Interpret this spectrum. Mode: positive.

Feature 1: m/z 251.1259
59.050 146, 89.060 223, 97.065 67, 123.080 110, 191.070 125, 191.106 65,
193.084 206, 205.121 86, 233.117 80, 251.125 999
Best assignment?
Losses from the precursor: CH2O2 to 205.121, C2H4O2 to 191.106. Low-mass fragments fit 123.080 C8H11O+, 97.065 C6H9O+, 89.060 C4H9O2+. Retention time: 2.0 min.

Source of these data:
Organism listed for the study: Rattus norvegicus
MS platform: Q Exactive
Method: wash method
Study: ONR Primary - Stool and Plasma
